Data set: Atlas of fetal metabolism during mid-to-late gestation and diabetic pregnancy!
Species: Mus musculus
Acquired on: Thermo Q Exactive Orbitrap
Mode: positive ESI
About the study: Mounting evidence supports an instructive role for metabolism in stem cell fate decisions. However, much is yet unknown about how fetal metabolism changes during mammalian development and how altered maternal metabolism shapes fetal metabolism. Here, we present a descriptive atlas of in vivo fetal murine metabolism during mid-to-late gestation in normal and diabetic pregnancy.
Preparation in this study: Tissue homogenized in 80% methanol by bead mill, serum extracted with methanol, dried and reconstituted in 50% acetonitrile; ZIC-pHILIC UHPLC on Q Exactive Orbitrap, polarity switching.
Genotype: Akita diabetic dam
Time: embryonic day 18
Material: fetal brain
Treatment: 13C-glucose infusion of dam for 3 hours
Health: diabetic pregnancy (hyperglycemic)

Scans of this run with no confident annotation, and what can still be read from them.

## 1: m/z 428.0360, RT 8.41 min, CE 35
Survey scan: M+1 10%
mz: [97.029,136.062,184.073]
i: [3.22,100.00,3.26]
annotation: [null,"C5H6N5+",null]
[M+H]+ of C10H15N5O10P2; best candidate, uncertain: Adenosine 5'-diphosphate, Nc1ncnc2c1ncn2C1OC(COP(=O)(O)OP(=O)(O)O)C(O)C1O. Confidence 0.69.
Ranked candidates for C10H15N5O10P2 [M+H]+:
  Adenosine 5'-diphosphate, Nc1ncnc2c1ncn2C1OC(COP(=O)(O)OP(=O)(O)O)C(O)C1O 0.69
  Adenosine 3',5'-diphosphate, Nc1ncnc2c1ncn2C1OC(COP(=O)(O)O)C(OP(=O)(O)O)C1O 0.05
  none of these 0.26

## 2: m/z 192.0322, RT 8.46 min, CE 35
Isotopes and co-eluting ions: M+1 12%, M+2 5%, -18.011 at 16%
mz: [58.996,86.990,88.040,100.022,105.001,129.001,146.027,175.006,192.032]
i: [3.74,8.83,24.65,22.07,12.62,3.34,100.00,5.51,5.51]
annotation: [null,"C3H3OS+","C3H6NO2+","C4H6NS+","C3H5O2S+",null,"C5H8NO2S+","C6H7O4S+","C6H10NO4S+ precursor"]
[M+H]+ of C6H9NO4S; best candidate, uncertain: 2-methyl-1,3-thiazolidine-2,4-dicarboxylic acid, CC1(C(=O)O)NC(C(=O)O)CS1. Likely class: Carboxylic acids and derivatives. Confidence 0.50.
Ranked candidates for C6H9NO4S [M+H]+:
  2-methyl-1,3-thiazolidine-2,4-dicarboxylic acid, CC1(C(=O)O)NC(C(=O)O)CS1 0.50
  2-(carboxymethyl)-1,3-thiazolidine-4-carboxylic acid, O=C(O)CC1NC(C(=O)O)CS1 0.08
  2-methyl-1,3-thiazolidine-2,5-dicarboxylic acid, CC1(C(=O)O)NCC(C(=O)O)S1 0.05
  thiomorpholine-3,5-dicarboxylic acid, O=C(O)C1CSCC(C(=O)O)N1 0.04
  none of these 0.33

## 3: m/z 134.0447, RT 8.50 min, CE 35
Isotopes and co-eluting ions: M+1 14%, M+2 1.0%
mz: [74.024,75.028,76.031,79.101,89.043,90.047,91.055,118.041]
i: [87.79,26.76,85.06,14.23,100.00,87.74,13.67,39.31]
Ion formula C4H8NO4+; adduct and structure open. Some main peaks are unassigned, so the spectrum may be mixed.

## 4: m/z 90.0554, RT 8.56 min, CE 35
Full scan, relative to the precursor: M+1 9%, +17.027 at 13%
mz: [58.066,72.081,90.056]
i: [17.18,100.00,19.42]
Best ion formula, uncertain: C3H8NO2+.

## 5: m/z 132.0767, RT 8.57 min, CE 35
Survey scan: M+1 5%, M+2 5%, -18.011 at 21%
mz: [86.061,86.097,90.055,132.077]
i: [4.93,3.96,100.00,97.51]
annotation: [null,null,"C3H8NO2+","C4H10N3O2+ precursor"]
[M+H]+ of C4H9N3O2; best candidate, uncertain: Creatine, CN(CC(=O)O)C(=N)N. Confidence 0.68.
Ranked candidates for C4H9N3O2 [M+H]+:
  Creatine, CN(CC(=O)O)C(=N)N 0.68
  none of these 0.32

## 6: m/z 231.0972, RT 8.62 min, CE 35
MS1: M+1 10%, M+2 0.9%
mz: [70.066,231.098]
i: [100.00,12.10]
annotation: ["C4H8N+","C9H15N2O5+ precursor"]
Tentatively H-Pro-Asp-OH, O=C(O)CC(NC(=O)C1CCCN1)C(=O)O or a related isomer (C9H14N2O5, [M+H]+). Confidence 0.53.
Ranked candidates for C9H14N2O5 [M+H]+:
  H-Pro-Asp-OH, O=C(O)CC(NC(=O)C1CCCN1)C(=O)O 0.53
  none of these 0.47

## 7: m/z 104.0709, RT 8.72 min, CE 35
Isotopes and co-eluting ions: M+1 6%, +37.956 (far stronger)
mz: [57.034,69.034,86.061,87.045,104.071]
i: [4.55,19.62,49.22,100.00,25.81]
annotation: ["C3H5O+","C4H5O+","C4H8NO+","C4H7O2+","C4H10NO2+ precursor"]
Likely gamma-Aminobutyric acid, NCCCC(=O)O (C4H9NO2, [M+H]+). Confidence 0.75.
Ranked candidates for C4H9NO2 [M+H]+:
  gamma-Aminobutyric acid, NCCCC(=O)O 0.75
  none of these 0.25

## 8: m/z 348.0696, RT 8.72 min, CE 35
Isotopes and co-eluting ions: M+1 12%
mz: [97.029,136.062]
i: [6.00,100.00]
annotation: ["C5H5O2+","C5H6N5+"]
C10H15N5O7P+; most likely C10H14N5O7P as [M+H]+. No structure assigned. This scan alone may not settle the call. Confidence 0.72.
Ranked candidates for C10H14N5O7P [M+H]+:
  adenosine 5'-monophosphate, Nc1ncnc2c1ncn2C1OC(COP(=O)(O)O)C(O)C1O 0.40
  2'-Adenylic acid, Nc1ncnc2c1ncn2C1OC(CO)C(O)C1OP(=O)(O)O 0.04
  Alpha-adenosine monophosphate, Nc1ncnc2ncn(C3OC(COP(=O)(O)O)C(O)C3O)c12 0.03
  none of these 0.53

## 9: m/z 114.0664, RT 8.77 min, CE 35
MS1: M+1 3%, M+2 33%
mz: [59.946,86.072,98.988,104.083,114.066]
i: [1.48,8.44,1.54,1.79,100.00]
annotation: [null,"C3H8N3+",null,null,"C4H8N3O+ precursor"]
C4H8N3O+; most likely C4H7N3O as [M+H]+. No structure assigned. This scan alone may not settle the call. Confidence 0.77.
Ranked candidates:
  Creatinine, CN1CC(=O)NC1=N as [M+H]+ 0.48
  Creatine, CN(CC(=O)O)C(=N)N as [M+H-H2O]+ 0.11
  none of these 0.41

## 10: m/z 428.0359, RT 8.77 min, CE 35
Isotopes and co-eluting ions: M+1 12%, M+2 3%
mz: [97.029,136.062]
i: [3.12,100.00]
annotation: [null,"C5H6N5+"]
[M+H]+ of C10H15N5O10P2; best candidate, uncertain: Adenosine 5'-diphosphate, Nc1ncnc2c1ncn2C1OC(COP(=O)(O)OP(=O)(O)O)C(O)C1O. Likely class: Purine nucleotides. Confidence 0.69.
Ranked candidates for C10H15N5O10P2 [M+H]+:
  Adenosine 5'-diphosphate, Nc1ncnc2c1ncn2C1OC(COP(=O)(O)OP(=O)(O)O)C(O)C1O 0.69
  Adenosine 3',5'-diphosphate, Nc1ncnc2c1ncn2C1OC(COP(=O)(O)O)C(OP(=O)(O)O)C1O 0.05
  none of these 0.26

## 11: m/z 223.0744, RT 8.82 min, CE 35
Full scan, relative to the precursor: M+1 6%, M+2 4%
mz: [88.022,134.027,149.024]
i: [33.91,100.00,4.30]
annotation: ["C3H6NS+","C4H8NO2S+",null]
Likely Cystathionine, NC(CCSCC(N)C(=O)O)C(=O)O (C7H14N2O4S, [M+H]+). Likely class: Carboxylic acids and derivatives. Confidence 0.88.
Ranked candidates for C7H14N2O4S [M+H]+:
  Cystathionine, NC(CCSCC(N)C(=O)O)C(=O)O 0.88
  none of these 0.12

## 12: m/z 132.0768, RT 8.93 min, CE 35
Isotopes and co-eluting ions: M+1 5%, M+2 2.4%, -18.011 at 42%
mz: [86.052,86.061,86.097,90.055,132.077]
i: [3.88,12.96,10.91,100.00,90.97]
annotation: [null,null,null,"C3H8NO2+","C4H10N3O2+ precursor"]
[M+H]+ of C4H9N3O2; best candidate, uncertain: Creatine, CN(CC(=O)O)C(=N)N. Confidence 0.68.
Ranked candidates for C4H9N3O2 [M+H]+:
  Creatine, CN(CC(=O)O)C(=N)N 0.68
  none of these 0.32

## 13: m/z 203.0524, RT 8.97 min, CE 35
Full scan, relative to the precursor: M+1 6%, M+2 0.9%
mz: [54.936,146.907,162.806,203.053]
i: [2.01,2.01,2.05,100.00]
Best ion formula, uncertain: C6H12NaO6+. Another ion of the same compound would help confirm this.

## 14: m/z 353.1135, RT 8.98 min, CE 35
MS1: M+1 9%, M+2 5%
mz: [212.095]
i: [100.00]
Mass differences fit C2H8NO4P to 212.095. Tentative formulas, best first: C11H23N4O5P2+ (93% of fragment height). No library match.

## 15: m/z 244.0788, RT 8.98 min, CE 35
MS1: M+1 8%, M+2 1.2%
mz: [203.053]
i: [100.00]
Tentative formulas, best first: C14H14NOS+ (63% of fragment height). If right, neutral C14H13NOS, [M+H]+. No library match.

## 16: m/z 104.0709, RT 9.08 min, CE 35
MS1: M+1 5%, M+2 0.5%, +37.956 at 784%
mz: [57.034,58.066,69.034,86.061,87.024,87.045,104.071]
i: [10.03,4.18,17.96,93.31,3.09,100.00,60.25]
annotation: ["C3H5O+","C3H8N+","C4H5O+","C4H8NO+",null,"C4H7O2+","C4H10NO2+ precursor"]
Likely gamma-Aminobutyric acid, NCCCC(=O)O (C4H9NO2, [M+H]+). Confidence 0.74.
Ranked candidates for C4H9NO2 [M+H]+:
  gamma-Aminobutyric acid, NCCCC(=O)O 0.74
  none of these 0.26

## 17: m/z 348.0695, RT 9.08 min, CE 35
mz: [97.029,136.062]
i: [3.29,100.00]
annotation: [null,"C5H6N5+"]
[M+H]+ of C10H14N5O7P; best candidate, uncertain: adenosine 5'-monophosphate, Nc1ncnc2c1ncn2C1OC(COP(=O)(O)O)C(O)C1O. Confidence 0.59.
Ranked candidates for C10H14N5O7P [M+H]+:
  adenosine 5'-monophosphate, Nc1ncnc2c1ncn2C1OC(COP(=O)(O)O)C(O)C1O 0.59
  2'-Adenylic acid, Nc1ncnc2c1ncn2C1OC(CO)C(O)C1OP(=O)(O)O 0.05
  3'-AMP, Nc1ncnc2c1ncn2C1OC(CO)C(OP(=O)(O)O)C1O 0.04
  7-(5-O-phosphono-ribofuranosyl)-7H-purin-2-amine, N=c1nc2ncn(C3OC(COP(=O)(O)O)C(O)C3O)c2c[nH]1 0.03
  none of these 0.29

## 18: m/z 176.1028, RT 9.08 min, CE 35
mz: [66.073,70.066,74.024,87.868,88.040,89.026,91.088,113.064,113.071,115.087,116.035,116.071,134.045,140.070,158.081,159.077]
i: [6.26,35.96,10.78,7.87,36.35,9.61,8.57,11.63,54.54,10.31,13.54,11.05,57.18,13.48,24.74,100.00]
annotation: [null,"C4H8N+","C2H4NO2+",null,"C3H6NO2+",null,null,null,"C5H9N2O+","C5H11N2O+","C4H6NO3+","C5H10NO2+",null,null,null,"C6H11N2O3+"]
[M+H]+ of C6H13N3O3; best candidate, uncertain: Citrulline, NC(=O)NCCCC(N)C(=O)O. Likely class: Carboxylic acids and derivatives. This scan alone may not settle the call. Confidence 0.68. The spectrum may be mixed.
Ranked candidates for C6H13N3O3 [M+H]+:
  Citrulline, NC(=O)NCCCC(N)C(=O)O 0.68
  none of these 0.32

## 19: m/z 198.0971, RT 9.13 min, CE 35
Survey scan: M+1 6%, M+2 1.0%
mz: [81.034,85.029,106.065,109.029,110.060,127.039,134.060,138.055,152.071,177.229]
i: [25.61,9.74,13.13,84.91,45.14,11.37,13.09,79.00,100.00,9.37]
Best ion formula, uncertain: C6H16NO6+. Some main peaks are unassigned, so the spectrum may be mixed.

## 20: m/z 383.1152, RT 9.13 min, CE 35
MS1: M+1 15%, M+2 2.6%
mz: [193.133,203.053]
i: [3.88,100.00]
annotation: [null,"C6H12NaO6+"]
Likely myo-Inositol, OC1C(O)C(O)C(O)C(O)C1O or a close isomer (C6H12O6, [2M+Na]+). Another ion of the same compound would help confirm this. Confidence 0.82.

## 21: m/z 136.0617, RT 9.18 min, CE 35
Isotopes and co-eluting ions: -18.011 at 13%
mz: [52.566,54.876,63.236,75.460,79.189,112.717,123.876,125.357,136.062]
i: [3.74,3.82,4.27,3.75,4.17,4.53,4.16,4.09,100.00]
Best ion formula, uncertain: C5H6N5+. This scan alone may not settle the call.

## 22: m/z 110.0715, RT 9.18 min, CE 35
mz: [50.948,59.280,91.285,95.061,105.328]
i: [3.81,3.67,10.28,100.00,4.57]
Best ion formula, uncertain: C5H8N3+. This scan alone may not settle the call.

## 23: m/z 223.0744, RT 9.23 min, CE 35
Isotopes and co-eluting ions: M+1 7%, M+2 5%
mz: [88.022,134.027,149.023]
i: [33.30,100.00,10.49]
annotation: ["C3H6NS+","C4H8NO2S+",null]
Likely Cystathionine, NC(CCSCC(N)C(=O)O)C(=O)O (C7H14N2O4S, [M+H]+). Likely class: Carboxylic acids and derivatives. Confidence 0.88.
Ranked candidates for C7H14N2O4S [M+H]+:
  Cystathionine, NC(CCSCC(N)C(=O)O)C(=O)O 0.88
  none of these 0.12

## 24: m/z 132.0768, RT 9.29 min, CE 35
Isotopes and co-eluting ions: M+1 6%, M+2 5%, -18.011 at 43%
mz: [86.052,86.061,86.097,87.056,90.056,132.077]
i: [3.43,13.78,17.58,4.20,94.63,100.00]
annotation: [null,null,null,"C3H7N2O+","C3H8NO2+","C4H10N3O2+ precursor"]
[M+H]+ of C4H9N3O2; best candidate, uncertain: Creatine, CN(CC(=O)O)C(=N)N. Likely class: Carboxylic acids and derivatives. Confidence 0.68.
Ranked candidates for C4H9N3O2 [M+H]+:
  Creatine, CN(CC(=O)O)C(=N)N 0.68
  none of these 0.32

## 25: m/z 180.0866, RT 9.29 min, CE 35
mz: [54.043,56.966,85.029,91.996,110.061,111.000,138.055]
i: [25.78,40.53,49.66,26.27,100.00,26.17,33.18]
Best ion formula, uncertain: C6H14NO5+. This scan alone may not settle the call. The spectrum may be mixed.
